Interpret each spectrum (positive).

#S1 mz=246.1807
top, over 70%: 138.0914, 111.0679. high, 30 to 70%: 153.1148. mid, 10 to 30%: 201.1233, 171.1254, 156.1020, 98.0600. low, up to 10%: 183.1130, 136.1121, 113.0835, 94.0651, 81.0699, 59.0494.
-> Losses from the precursor: C2H7N to 201.1233. Tentative formulas, best first: C11H24N3O3+ (100% of fragment height). If right, neutral C11H23N3O3, [M+H]+. Assuming C11H24N3O3+: main product ions: 201.1233 C9H17N2O3+, 156.1020 C8H14NO2+, 138.0914 C8H12NO+, 136.1121 C9H14N+, 98.0600 C5H8NO+, 94.0651 C6H8N+, 59.0494 C3H7O+. RT 4.8 min.

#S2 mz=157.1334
top, over 70%: 113.1073 [C6H13N2+]. mid, 10 to 30%: 157.1335 [precursor], 96.0807 [C6H10N+], 72.0808 [C4H10N+], 70.0652 [C4H8N+]. low, up to 10%: 88.0757 [C4H10NO+], 86.0964 [C5H12N+].
-> Ion C8H17N2O+, likely [M+H]+ of C8H16N2O; structure open. RT 5.0 min.

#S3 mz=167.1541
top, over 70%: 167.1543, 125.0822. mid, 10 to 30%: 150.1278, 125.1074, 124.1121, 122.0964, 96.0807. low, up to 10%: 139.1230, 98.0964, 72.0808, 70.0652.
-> Tentative composition C10H19N2+. RT 1.6 min.

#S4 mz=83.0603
top, over 70%: 83.0604 [precursor]. high, 30 to 70%: 56.0498 [C3H6N+], 55.0546. low, up to 10%: 56.0134, 55.0294 [C2H3N2+].
-> Ion C4H7N2+, likely [M+H]+ of C4H6N2; structure open. The spectrum may be mixed. RT 1.6 min.
Structure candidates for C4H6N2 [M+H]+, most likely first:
Fomepizole, Cc1cn[nH]c1: 31%
4-methylimidazole, Cc1cnc[nH]1: 15%
2-Methylimidazole, Cc1ncc[nH]1: 7%
something else: 47%

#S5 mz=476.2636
top, over 70%: 133.0648 [C9H9O+]. mid, 10 to 30%: 119.0855 [C9H11+]. low, up to 10%: 297.1327, 151.0753 [C9H11O2+], 135.0804 [C9H11O+], 129.0546 [C6H9O3+], 111.0440, 81.0335 [C5H5O+], 69.0336 [C4H5O+].
-> Tentative composition C26H38NO7+. RT 5.2 min.

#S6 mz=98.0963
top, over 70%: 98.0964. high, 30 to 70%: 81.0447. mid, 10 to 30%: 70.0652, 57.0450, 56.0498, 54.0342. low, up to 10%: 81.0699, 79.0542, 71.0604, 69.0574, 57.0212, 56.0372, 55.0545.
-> Ion C6H12N+, likely [M+H]+ of C6H11N; structure open. RT 3.2 min.

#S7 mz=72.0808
top, over 70%: 72.0808 [precursor]. low, up to 10%: 57.0576, 55.0546 [C4H7+].
-> Ion formula C4H10N+; adduct and structure open. RT 1.5 min.

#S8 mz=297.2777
top, over 70%: 97.1011 [C7H13+], 83.0855 [C6H11+], 69.0699 [C5H9+]. high, 30 to 70%: 149.1325 [C11H17+], 135.1168 [C10H15+], 121.1011 [C9H13+], 111.1168 [C8H15+], 109.1012 [C8H13+], 107.0855 [C8H11+], 95.0855 [C7H11+], 93.0698 [C7H9+], 81.0698 [C6H9+], 71.0855 [C5H11+], 57.0701 [C4H9+]. mid, 10 to 30%: 247.2415 [C18H31+], 163.1480 [C12H19+], 123.1167 [C9H15+], 111.0804 [C7H11O+], 97.0648 [C6H9O+], 85.1011 [C6H13+], 67.0543 [C5H7+], 55.0545 [C4H7+].
-> A weak lead: FA 18:1 methyl ester, C19H36O2, [M+H]+. RT 5.9 min.

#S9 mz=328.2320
top, over 70%: 89.0597 [C4H9O2+]. high, 30 to 70%: 298.3102, 256.1188, 188.0454, 133.0859 [C6H13O3+]. mid, 10 to 30%: 240.1003, 212.0690, 90.0631, 60.0446. low, up to 10%: 280.2994, 228.0876, 171.0428, 134.0893, 97.1011, 84.0807, 70.0652, 57.0701.
-> Ion formula C14H34NO7+; adduct and structure open. Class: Organooxygen compounds. A better scan would help confirm this. RT 5.3 min.

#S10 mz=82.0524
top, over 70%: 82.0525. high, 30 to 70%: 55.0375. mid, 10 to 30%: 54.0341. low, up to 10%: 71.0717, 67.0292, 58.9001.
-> By mass alone: 67.0292 C3H3N2+, 54.0341 C3H4N+. RT 1.9 min.

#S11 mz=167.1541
top, over 70%: 167.1543 [precursor], 125.0822. high, 30 to 70%: 150.1277 [C10H16N+]. mid, 10 to 30%: 125.1073 [C7H13N2+], 124.1121 [C8H14N+], 122.0964 [C8H12N+], 96.0807 [C6H10N+]. low, up to 10%: 139.1230 [C8H15N2+], 135.1041, 126.1277, 112.1120 [C7H14N+], 98.0964 [C6H12N+], 81.0699, 72.0808 [C4H10N+], 70.0652 [C4H8N+].
-> Tentative composition C10H19N2+. RT 2.4 min.

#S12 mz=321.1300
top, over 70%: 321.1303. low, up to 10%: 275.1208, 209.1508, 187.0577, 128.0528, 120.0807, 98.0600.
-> By mass alone: 120.0807 C8H10N+, 98.0600 C5H8NO+. Possible markers: 120.0807 (phenylalanine immonium). RT 5.3 min.

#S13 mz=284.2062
top, over 70%: 89.0597 [C4H9O2+]. high, 30 to 70%: 133.0860 [C6H13O3+]. low, up to 10%: 239.1490 [C10H23O6+], 177.1120, 136.0619, 90.0631.
-> Tentatively 3,6,9,12,15-Pentaoxaheptadecan-1-ol, CCOCCOCCOCCOCCOCCO (C12H26O6, [M+NH4]+). Class: Organooxygen compounds. RT 5.3 min.
Structure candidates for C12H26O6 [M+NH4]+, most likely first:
3,6,9,12,15-Pentaoxaheptadecan-1-ol, CCOCCOCCOCCOCCOCCO: 54%
something else: 46%

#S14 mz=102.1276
top, over 70%: 102.1277 [precursor]. mid, 10 to 30%: 74.0964 [C4H12N+]. low, up to 10%: 84.0807, 72.0808 [C4H10N+], 59.0494, 58.0654 [C3H8N+], 57.0702 [C4H9+].
-> Tentatively Triethylamine, CCN(CC)CC (C6H15N, [M+H]+). Class: Organonitrogen compounds. RT 4.4 min.
Structure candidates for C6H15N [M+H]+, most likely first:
Triethylamine, CCN(CC)CC: 60%
something else: 40%

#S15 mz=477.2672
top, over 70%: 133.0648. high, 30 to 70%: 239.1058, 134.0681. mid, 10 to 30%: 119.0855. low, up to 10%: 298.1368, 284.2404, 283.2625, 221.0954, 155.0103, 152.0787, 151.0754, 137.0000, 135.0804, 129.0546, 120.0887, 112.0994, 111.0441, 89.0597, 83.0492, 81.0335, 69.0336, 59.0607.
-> By mass alone: 135.0804 C9H11O+, 129.0546 C6H9O3+, 119.0855 C9H11+, 69.0336 C4H5O+, 59.0607 C2H7N2+. RT 5.3 min.

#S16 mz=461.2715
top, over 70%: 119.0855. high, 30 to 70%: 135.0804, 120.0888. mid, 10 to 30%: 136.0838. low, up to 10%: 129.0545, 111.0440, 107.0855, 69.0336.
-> By mass alone: 135.0804 C9H11O+, 119.0855 C9H11+, 107.0855 C8H11+, 69.0336 C4H5O+. RT 4.7 min.

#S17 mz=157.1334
top, over 70%: 113.1073 [C6H13N2+]. mid, 10 to 30%: 157.1335 [precursor], 96.0807 [C6H10N+], 86.0964 [C5H12N+], 72.0808 [C4H10N+], 70.0652 [C4H8N+]. low, up to 10%: 88.0757 [C4H10NO+], 58.0654.
-> Ion C8H17N2O+, likely [M+H]+ of C8H16N2O; structure open. RT 4.2 min.

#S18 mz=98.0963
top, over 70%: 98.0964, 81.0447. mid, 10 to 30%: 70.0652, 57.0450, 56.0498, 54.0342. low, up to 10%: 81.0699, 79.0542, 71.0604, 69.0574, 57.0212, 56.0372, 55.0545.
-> Ion C6H12N+, likely [M+H]+ of C6H11N; structure open. The spectrum may be mixed. RT 2.0 min.

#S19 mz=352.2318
top, over 70%: 113.0597 [C6H9O2+]. high, 30 to 70%: 127.0727, 97.0648 [C6H9O+]. mid, 10 to 30%: 240.2017, 239.1976, 202.1072, 131.0703 [C6H11O3+], 123.1169 [C9H15+], 123.0804 [C8H11O+], 111.0804 [C7H11O+], 101.0597 [C5H9O2+], 99.0441 [C5H7O2+], 95.0855 [C7H11+], 85.0648 [C5H9O+], 71.0492 [C4H7O+], 69.0700 [C5H9+], 67.0543 [C5H7+], 59.0494 [C3H7O+], 57.0338 [C3H5O+], 55.0546 [C4H7+]. low, up to 10%: 128.0757, 81.0698 [C6H9+].
-> Tentative composition C16H34NO7+. This spectrum alone may not be enough to confirm it. RT 5.0 min.

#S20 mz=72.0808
top, over 70%: 72.0808 [precursor]. low, up to 10%: 57.0576, 55.0546 [C4H7+], 55.0420.
-> Ion C4H10N+, likely [M+H]+ of C4H9N; structure open. RT 2.3 min.
Structure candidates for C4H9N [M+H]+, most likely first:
Pyrrolidine, C1CCNC1: 11%
butan-1-imine, CCCC=N: 3%
something else: 86%

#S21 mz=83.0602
top, over 70%: 83.0603 [precursor], 56.0498 [C3H6N+]. high, 30 to 70%: 55.0546. low, up to 10%: 56.0134.
-> Ion C4H7N2+, likely [M+H]+ of C4H6N2; structure open. RT 5.8 min.
Structure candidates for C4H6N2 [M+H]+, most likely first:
Fomepizole, Cc1cn[nH]c1: 31%
4-methylimidazole, Cc1cnc[nH]1: 7%
1-Methylimidazole, Cn1ccnc1: 5%
something else: 57%

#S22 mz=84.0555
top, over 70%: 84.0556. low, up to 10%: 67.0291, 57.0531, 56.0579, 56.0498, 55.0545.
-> Ion C3H6N3+, likely [M+H]+ of C3H5N3; structure open. RT 5.9 min.

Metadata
Species: Mus musculus
MS platform: Thermo Exactive Plus Orbitrap
Sample: time: 9 h; treatment: LPS; material: bone marrow-derived macrophages; method: HILIC, positive mode; genotype: wild type; chromatography: HILIC; XBridge BEH Amide (150 x 2.1mm, 2.5um)
Title: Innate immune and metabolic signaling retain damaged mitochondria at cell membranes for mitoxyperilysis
